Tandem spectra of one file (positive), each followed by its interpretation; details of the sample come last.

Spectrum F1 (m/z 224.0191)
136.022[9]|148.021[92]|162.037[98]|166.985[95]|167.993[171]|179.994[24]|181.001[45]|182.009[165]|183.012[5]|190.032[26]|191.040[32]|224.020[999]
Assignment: [M+H]+ of C10H9NOS2, probably 1-(1,3-benzothiazol-2-ylsulfanyl)propan-2-one, CC(=O)CSc1nc2ccccc2s1. Likely class: Benzothiazoles. (p = 0.76). Eluted at 17.2 min.
Candidates for C10H9NOS2 [M+H]+, with the chance of each: 1-(1,3-benzothiazol-2-ylsulfanyl)propan-2-one, CC(=O)CSc1nc2ccccc2s1 (76%) | other (24%)
Peak formulas, by exact mass: 136.022 = C7H6NS+ loss of C3H4OS | 148.021 = C8H6NS+ loss of C2H4OS | 162.037 = C9H8NS+ loss of CH2OS | 166.985 = C7H5NS2+• | 167.993 = C7H6NS2+ loss of C3H4O | 179.994 = C8H6NS2+ loss of C2H4O | 181.001 = C8H7NS2+• | 182.009 = C8H8NS2+ loss of C2H2O | 190.032 = C10H8NOS+ loss of H2S | 191.040 = C10H9NOS+• | 224.020 = precursor

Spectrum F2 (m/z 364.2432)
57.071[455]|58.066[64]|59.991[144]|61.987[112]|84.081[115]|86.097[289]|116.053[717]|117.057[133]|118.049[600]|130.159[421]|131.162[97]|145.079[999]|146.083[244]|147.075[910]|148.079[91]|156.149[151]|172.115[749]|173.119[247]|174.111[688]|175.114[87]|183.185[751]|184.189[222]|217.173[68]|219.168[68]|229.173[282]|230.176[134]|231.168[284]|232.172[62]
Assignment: Fragments with one fitting formula: 130.159 C8H20N+, 86.097 C5H12N+, 84.081 C5H10N+, 58.066 C3H8N+, 57.071 C4H9+. Commonly read as 86.097 (leucine or isoleucine immonium), though other structures fit. Formula: undetermined. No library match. Eluted at 17.2 min.

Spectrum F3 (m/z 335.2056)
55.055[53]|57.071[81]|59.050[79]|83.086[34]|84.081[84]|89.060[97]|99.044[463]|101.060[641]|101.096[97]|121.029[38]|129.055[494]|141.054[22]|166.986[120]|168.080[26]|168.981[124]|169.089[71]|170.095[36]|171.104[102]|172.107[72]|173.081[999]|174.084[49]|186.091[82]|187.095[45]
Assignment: Tentatively 6-[2-[2-(2-butoxyethoxy)ethoxy]ethoxy]-6-oxohexanoic acid, CCCCOCCOCCOCCOC(=O)CCCCC(=O)O or a related isomer (C16H30O7, [M+H]+). (p = 0.51). Eluted at 17.2 min.
Candidates for C16H30O7 [M+H]+, with the chance of each: 6-[2-[2-(2-butoxyethoxy)ethoxy]ethoxy]-6-oxohexanoic acid, CCCCOCCOCCOCCOC(=O)CCCCC(=O)O (11%) | CCCCOCCOCCOCCOC(=O)CCCC(=O)OC (in silico) (5%) | other (84%)
Peak formulas, by exact mass: 55.055 = C4H7+ | 57.071 = C4H9+ | 59.050 = C3H7O+ | 89.060 = C4H9O2+ | 99.044 = C5H7O2+ | 101.060 = C5H9O2+ | 101.096 = C6H13O+ | 129.055 = C6H9O3+ | 173.081 = C8H13O4+ loss of C8H18O3

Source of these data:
Source given for the study: environmental samples
Method: carboxylic derivatization
Title: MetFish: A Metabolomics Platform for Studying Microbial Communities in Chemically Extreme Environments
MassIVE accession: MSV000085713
